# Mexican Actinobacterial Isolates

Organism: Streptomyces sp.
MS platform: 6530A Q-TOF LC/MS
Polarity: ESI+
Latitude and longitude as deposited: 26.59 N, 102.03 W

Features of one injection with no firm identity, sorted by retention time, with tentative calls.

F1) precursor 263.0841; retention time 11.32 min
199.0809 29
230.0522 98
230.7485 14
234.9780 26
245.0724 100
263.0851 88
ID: Tentatively COc1cc(-c2ccccn2)nc(CO)c1SC (C13H14N2O2S, [M+H]+). (p = 0.52).
Fragment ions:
- 245.0724 = C13H13N2OS+ loss of H2O
- 263.0851 = precursor
Chance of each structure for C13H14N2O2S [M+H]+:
- COc1cc(-c2ccccn2)nc(CO)c1SC 52%
- none of these 48%

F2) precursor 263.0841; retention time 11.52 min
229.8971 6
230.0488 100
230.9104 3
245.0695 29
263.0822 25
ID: Ion C13H15N2O2S+, likely [M+H]+ of C13H14N2O2S; structure open. A better scan would help confirm this. (p = 0.82).
Chance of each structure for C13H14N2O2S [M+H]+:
- COc1cc(-c2ccccn2)nc(CO)c1SC 38%
- none of these 62%

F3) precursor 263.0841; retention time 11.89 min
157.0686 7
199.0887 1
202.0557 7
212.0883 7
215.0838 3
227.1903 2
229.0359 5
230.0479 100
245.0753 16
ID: Ion C13H15N2O2S+, likely [M+H]+ of C13H14N2O2S; structure open. (p = 0.89).
Fragment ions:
- 245.0753 = C13H13N2OS+ loss of H2O
Chance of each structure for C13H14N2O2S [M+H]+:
- COc1cc(-c2ccccn2)nc(CO)c1SC 46%
- none of these 54%

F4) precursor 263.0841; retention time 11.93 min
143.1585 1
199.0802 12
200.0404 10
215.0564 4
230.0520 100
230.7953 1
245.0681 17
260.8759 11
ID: Ion C13H15N2O2S+, likely [M+H]+ of C13H14N2O2S; structure open. (p = 0.88).
Chance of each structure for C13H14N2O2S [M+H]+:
- COc1cc(-c2ccccn2)nc(CO)c1SC 46%
- none of these 54%

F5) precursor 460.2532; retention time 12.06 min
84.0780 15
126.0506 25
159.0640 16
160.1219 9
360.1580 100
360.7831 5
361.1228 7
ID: Tentative composition C22H38NO9+. A better scan would help confirm this. (p = 0.78).
Fragment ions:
- 159.0640 = C7H11O4+

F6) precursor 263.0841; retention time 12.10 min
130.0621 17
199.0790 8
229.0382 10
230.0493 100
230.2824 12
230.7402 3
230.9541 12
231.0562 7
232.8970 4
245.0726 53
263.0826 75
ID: Ion C13H15N2O2S+, likely [M+H]+ of C13H14N2O2S; structure open. A better scan would help confirm this. (p = 0.77).
Fragment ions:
- 231.0562 = C12H11N2OS+ loss of CH4O
- 245.0726 = C13H13N2OS+ loss of H2O
- 263.0826 = precursor
Chance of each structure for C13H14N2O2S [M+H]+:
- COc1cc(-c2ccccn2)nc(CO)c1SC 33%
- none of these 67%

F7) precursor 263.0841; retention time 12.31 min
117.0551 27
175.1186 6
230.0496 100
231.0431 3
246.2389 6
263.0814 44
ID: Ion C13H15N2O2S+, likely [M+H]+ of C13H14N2O2S; structure open. A better scan would help confirm this. (p = 0.72).
Chance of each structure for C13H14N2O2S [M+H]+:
- COc1cc(-c2ccccn2)nc(CO)c1SC 33%
- none of these 67%

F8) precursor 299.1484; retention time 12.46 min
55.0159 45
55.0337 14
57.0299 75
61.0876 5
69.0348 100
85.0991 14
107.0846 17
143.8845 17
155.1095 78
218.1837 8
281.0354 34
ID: Ion formula C15H23O6+; adduct and structure open. A better scan would help confirm this. Much of the strong signal is not assigned to this ion.

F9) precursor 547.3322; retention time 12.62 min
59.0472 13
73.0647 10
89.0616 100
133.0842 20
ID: Ion formula C24H51O13+; adduct and structure open. Much of the strong signal is not assigned to this ion.

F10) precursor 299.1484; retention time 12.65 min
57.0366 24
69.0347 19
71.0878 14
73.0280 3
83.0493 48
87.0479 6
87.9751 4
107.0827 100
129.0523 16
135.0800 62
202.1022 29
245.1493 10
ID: Ion formula C15H23O6+; adduct and structure open. A better scan would help confirm this. Much of the strong signal is not assigned to this ion.

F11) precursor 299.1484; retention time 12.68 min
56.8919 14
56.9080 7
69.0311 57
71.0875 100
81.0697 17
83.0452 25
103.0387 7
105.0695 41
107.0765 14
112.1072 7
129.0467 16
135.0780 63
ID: Ion formula C15H23O6+; adduct and structure open. A better scan would help confirm this. Much of the strong signal is not assigned to this ion.

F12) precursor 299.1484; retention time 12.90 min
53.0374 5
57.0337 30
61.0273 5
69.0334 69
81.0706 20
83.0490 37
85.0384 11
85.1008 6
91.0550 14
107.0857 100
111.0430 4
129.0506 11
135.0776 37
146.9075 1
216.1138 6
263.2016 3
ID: Tentative composition C15H23O6+. (p = 0.85).
Fragment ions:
- 53.0374 = C4H5+
- 57.0337 = C3H5O+
- 61.0273 = C2H5O2+
- 69.0334 = C4H5O+
- 81.0706 = C6H9+
- 83.0490 = C5H7O+
- 85.1008 = C6H13+
- 91.0550 = C7H7+
- 107.0857 = C8H11+ loss of C7H12O6

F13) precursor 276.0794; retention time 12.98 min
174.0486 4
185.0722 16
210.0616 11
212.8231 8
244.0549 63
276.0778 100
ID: Tentatively Collismycin A, COc1cc(-c2ccccn2)nc(C=NO)c1SC (C13H13N3O2S, [M+H]+). (p = 0.65).
Fragment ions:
- 244.0549 = C12H10N3OS+ loss of CH4O
- 276.0778 = precursor
Chance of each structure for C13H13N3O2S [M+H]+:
- Collismycin A, COc1cc(-c2ccccn2)nc(C=NO)c1SC 65%
- none of these 35%

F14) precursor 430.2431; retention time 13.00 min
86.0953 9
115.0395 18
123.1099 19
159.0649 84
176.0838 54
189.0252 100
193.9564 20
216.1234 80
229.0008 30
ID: [M+H]+ of C21H35NO8, probably COC(=O)CCC(=O)OCCN1C(C)(C)CC(OC(=O)CCC(=O)OC)CC1(C)C. A better scan would help confirm this. (p = 0.73).
Fragment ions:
- 86.0953 = C5H12N+
- 115.0395 = C5H7O3+ from *C(=O)CCC(=O)OC
- 159.0649 = C7H11O4+ from *CCOC(=O)CCC(=O)OC
- 216.1234 = C10H18NO4+
Chance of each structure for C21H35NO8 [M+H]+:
- COC(=O)CCC(=O)OCCN1C(C)(C)CC(OC(=O)CCC(=O)OC)CC1(C)C 73%
- none of these 27%

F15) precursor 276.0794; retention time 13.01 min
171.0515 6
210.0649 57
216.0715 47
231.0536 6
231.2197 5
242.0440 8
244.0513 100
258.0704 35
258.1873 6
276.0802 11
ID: [M+H]+ of C13H13N3O2S; a weak lead is Collismycin A, COc1cc(-c2ccccn2)nc(C=NO)c1SC or something close to it. Class: Pyridines and derivatives. (p = 0.68).
Fragment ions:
- 210.0649 = C12H8N3O+ loss of CH6OS
- 244.0513 = C12H10N3OS+ loss of CH4O
- 258.0704 = C13H12N3OS+ loss of H2O
- 276.0802 = precursor
Chance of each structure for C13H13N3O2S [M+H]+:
- Collismycin A, COc1cc(-c2ccccn2)nc(C=NO)c1SC 34%
- none of these 66%

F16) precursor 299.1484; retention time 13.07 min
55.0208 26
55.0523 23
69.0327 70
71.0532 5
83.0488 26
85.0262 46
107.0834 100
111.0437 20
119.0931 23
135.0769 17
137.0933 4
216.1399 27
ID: Ion formula C15H23O6+; adduct and structure open. A better scan would help confirm this. Much of the strong signal is not assigned to this ion.
